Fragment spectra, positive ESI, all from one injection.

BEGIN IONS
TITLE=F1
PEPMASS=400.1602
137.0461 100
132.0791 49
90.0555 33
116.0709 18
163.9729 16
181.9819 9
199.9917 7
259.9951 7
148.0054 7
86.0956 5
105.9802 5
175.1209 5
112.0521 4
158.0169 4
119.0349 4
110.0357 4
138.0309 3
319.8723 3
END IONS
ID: Fragments with one fitting formula: 116.0709 C5H10NO2+, 90.0555 C3H8NO2+, 86.0956 C5H12N+. Formula: undetermined. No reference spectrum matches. Retention time: 0.6 min.

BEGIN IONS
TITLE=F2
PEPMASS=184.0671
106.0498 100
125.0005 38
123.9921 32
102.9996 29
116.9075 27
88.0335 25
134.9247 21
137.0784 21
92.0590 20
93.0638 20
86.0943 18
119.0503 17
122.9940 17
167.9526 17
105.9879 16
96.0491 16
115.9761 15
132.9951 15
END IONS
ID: Fragments with one fitting formula: 106.0498 C3H8NO3+. Formula: undetermined. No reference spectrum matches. Retention time: 0.7 min.

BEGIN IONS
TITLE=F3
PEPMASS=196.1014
118.0856 100 C5H12NO2+
79.0206 18 C2H7OS+
116.9769 17
117.0726 12 C6H13S+
119.0905 11
116.0714 8 C5H10NO2+
102.0539 7 C4H8NO2+
120.0992 6
150.0912 5
84.0786 4
196.0996 4 C7H18NO3S+ precursor
95.0611 3
96.0667 3
81.0165 3
129.0738 3
END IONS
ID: Best ion formula, uncertain: C7H18NO3S+. This scan alone may not settle the call. Retention time: 0.4 min.

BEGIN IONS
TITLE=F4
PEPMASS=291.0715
159.0292 100
120.0807 60 C8H10N+
136.9305 24
172.9914 23
166.0888 19
168.9775 17
121.9430 16
121.0403 16 C6H5N2O+
103.0547 15 C8H7+
120.0101 15
173.9993 15
93.0709 14 C7H9+
154.9801 13
146.0547 13
133.0723 12
213.1283 12
159.0910 12
112.8994 11
END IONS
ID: [M+Na]+ of C10H12N4O5; best candidate, uncertain: Inosine, O=c1nc[nH]c2c1ncn2C1OC(CO)C(O)C1O. This scan alone may not settle the call. Retention time: 0.6 min.
Ranked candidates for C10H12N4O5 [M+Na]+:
- Inosine, O=c1nc[nH]c2c1ncn2C1OC(CO)C(O)C1O: 0.54
- Allopurinol riboside, OCC1OC(n2ncc3c(O)ncnc32)C(O)C1O: 0.05
- not listed: 0.41

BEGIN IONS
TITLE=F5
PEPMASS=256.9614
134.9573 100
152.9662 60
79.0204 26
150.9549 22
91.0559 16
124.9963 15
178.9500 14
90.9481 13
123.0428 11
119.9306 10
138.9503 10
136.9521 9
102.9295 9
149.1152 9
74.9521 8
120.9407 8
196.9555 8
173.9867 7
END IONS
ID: Reads as inorganic or metal-containing ion. This scan alone may not settle the call. Retention time: 0.8 min.

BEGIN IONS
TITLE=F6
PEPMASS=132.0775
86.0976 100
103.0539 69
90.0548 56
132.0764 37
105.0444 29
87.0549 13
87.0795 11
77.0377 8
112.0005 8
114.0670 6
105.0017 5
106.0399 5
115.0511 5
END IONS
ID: [M+H]+ of C4H9N3O2, probably Creatine, CN(CC(=O)O)C(=N)N. Some main peaks are unassigned, so the spectrum may be mixed. Retention time: 0.8 min.

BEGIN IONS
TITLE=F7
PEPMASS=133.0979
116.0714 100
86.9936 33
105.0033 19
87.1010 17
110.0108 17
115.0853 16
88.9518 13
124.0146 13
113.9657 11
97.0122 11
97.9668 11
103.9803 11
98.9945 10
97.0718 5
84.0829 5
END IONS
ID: Composition C5H13N2O2+; not identified further. Some main peaks are unassigned, so the spectrum may be mixed. Retention time: 0.2 min.

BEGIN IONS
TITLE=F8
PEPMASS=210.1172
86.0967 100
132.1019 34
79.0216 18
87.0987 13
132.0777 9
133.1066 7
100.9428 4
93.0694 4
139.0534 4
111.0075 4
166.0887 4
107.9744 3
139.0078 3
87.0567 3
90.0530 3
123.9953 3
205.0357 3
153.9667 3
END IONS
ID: Candidate ion formulas, none certain: C8H20NO3S+ (56% of fragment height). If right, neutral C8H19NO3S, [M+H]+. Under C8H20NO3S+: fragments: 132.1019 C6H14NO2+, 93.0694 C7H9+, 86.0967 C5H12N+, 79.0216 C2H7OS+. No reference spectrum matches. Retention time: 0.8 min.

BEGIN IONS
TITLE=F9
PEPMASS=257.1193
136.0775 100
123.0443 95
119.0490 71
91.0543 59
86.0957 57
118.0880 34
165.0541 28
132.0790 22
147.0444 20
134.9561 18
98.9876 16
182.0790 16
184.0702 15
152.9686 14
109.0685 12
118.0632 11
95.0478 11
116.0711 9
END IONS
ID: Fragments with one fitting formula: 118.0880 C5H12NO2+. Formula: undetermined. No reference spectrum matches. Retention time: 0.5 min.

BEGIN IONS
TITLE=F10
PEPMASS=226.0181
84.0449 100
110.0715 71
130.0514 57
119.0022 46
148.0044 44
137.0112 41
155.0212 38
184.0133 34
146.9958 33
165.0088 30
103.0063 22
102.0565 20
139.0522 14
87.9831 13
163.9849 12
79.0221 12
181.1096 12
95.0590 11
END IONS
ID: Fragments with one fitting formula: 84.0449 C4H6NO+. Possible markers: 84.0449 (glutamate or glutamine fragment). Formula: undetermined. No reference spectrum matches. Retention time: 0.4 min.

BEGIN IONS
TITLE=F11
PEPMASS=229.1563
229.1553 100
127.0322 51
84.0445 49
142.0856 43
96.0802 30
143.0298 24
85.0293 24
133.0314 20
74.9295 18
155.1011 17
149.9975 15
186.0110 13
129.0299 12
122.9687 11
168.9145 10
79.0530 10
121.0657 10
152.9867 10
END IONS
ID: Fragments with one fitting formula: 85.0293 C4H5O2+. Formula: undetermined. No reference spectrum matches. Retention time: 0.8 min.

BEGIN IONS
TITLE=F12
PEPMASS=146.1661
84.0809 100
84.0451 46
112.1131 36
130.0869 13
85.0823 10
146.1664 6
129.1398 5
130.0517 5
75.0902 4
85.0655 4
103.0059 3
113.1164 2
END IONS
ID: Composition C7H20N3+; not identified further. Some main peaks are unassigned, so the spectrum may be mixed. Retention time: 0.3 min.

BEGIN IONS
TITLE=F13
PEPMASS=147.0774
84.0451 100 C4H6NO+
84.0813 31
130.0497 15 C5H8NO3+
102.0553 5 C4H8NO2+
86.0041 4
119.0488 4
130.0859 3
95.0070 2
119.0020 2
134.9183 2
END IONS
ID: [M+H]+ of C5H10N2O3, probably Glutamine, NC(=O)CCC(N)C(=O)O. Retention time: 0.6 min.
Ranked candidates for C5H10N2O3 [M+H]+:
- Glutamine, NC(=O)CCC(N)C(=O)O: 0.76
- not listed: 0.24

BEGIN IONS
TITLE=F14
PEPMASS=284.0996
152.0569 100 C5H6N5O+
188.0712 84
118.0646 77 C8H8N+
146.0611 55
135.0298 48
153.0401 41 C5H5N4O2+
143.0731 31
144.0811 26
142.0642 20
132.0836 20
79.0222 17
84.0479 16
170.0565 16 C6H8N3O3+
205.0970 14
130.0632 14
147.0641 12
159.0987 11
117.0671 10 C4H9N2O2+
END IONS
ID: Best ion formula, uncertain: C10H14N5O5+. Retention time: 0.7 min.
Ranked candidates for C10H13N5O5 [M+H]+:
- Guanosine, Nc1nc2c(ncn2C2OC(CO)C(O)C2O)c(=O)[nH]1: 0.26
- Nc1nc2c(ncn2CC2OC(O)C(O)C2O)c(=O)[nH]1: 0.05
- not listed: 0.69

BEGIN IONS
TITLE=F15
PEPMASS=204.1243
85.0282 100 C4H5O2+
118.0651 50 C8H8N+
79.0215 38
146.0605 22
188.0703 19
126.0216 17
143.0741 13
204.1251 12 C9H18NO4+ precursor
142.0651 12
108.0122 9
123.0559 8
145.8951 6
152.9667 6
170.0600 6
144.1013 5 C7H14NO2+
132.0848 5
117.0592 5
130.0646 5
END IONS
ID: Composition C9H18NO4+; not identified further. This scan alone may not settle the call. Retention time: 0.8 min.

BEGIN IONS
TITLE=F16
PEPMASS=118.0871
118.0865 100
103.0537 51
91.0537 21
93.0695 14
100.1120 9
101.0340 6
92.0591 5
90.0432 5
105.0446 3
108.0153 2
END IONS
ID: Composition C5H12NO2+; not identified further. Retention time: 0.5 min.

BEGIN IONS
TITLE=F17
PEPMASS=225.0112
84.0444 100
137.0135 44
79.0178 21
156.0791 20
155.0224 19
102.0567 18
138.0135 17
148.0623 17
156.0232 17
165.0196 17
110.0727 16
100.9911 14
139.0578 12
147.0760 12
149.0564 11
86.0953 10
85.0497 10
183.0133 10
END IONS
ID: Formula: undetermined. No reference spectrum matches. Retention time: 0.7 min.

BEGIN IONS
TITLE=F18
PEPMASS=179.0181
101.0037 100 C2H6NaOS+
79.0209 28 C2H7OS+
95.0104 24
140.0112 20
118.9979 19 C4H7S2+
86.0034 19
100.0742 17
97.0070 17
150.9518 17
83.0883 16
96.0083 13
134.9561 9 CH4NaO2S2+
125.0143 9
90.0059 8
100.1135 7
142.9649 7
81.0474 6
112.0167 6
END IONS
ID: Best ion formula, uncertain: C4H12NaO2S2+. The call may need more than this one scan. Retention time: 0.9 min.

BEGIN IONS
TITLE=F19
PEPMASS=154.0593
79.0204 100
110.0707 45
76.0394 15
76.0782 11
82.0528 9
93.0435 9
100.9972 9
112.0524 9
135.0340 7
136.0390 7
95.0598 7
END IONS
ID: Composition C4H9N3NaO2+; not identified further. Another ion of the same compound would help confirm this. Some main peaks are unassigned, so the spectrum may be mixed. Retention time: 0.4 min.

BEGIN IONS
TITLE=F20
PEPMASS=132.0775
132.0761 100 C4H10N3O2+ precursor
90.0546 96 C3H8NO2+
87.0547 12 C3H7N2O+
87.0793 6
114.0653 5 C4H8N3O+
116.0718 4
86.0680 2
END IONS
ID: [M+H]+ of C4H9N3O2, probably Creatine, CN(CC(=O)O)C(=N)N. Retention time: 0.3 min.
Ranked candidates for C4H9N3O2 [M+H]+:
- Creatine, CN(CC(=O)O)C(=N)N: 0.86
- not listed: 0.14

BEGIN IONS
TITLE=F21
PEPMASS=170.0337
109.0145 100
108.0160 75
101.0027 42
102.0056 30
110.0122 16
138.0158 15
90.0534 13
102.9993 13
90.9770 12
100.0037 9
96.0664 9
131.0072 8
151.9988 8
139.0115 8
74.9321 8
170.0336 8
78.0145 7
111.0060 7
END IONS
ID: Best ion formula, uncertain: C4H9KN3O2+. Another ion of the same compound would help confirm this. Some main peaks are unassigned, so the spectrum may be mixed. Retention time: 0.3 min.

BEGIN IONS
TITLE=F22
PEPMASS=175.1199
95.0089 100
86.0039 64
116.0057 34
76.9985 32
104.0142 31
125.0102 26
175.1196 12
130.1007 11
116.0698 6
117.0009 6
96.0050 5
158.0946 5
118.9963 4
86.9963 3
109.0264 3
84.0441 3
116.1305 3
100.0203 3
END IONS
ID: Composition C6H15N4O2+; not identified further. Some main peaks are unassigned, so the spectrum may be mixed. Retention time: 0.8 min.

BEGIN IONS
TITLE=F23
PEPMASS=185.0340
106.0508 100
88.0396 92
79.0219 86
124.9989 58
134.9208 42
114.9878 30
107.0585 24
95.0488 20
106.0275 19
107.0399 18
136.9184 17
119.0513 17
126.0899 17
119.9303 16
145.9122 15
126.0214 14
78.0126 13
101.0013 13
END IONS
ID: Fragments with one fitting formula: 88.0396 C3H6NO2+. Formula: undetermined. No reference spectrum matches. Retention time: 0.5 min.

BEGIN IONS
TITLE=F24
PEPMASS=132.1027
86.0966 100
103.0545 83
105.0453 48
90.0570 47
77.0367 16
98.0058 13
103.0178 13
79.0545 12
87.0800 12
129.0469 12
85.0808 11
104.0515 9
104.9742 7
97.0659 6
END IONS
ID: C6H14NO2+; most likely C6H13NO2 as [M+H]+. No structure assigned. Some main peaks are unassigned, so the spectrum may be mixed. Retention time: 0.9 min.

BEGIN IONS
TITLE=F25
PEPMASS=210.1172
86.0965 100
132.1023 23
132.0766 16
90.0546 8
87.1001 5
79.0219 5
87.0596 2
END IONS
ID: Candidate ion formulas, none certain: C8H20NO3S+ (60% of fragment height). Under C8H20NO3S+: fragments: 132.1023 C6H14NO2+, 90.0546 C3H8NO2+, 86.0965 C5H12N+, 79.0219 C2H7OS+. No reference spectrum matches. Retention time: 0.4 min.

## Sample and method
Organism or sample type: Mus musculus
MS platform: maXis
Run details: material: footpad tissue
Project: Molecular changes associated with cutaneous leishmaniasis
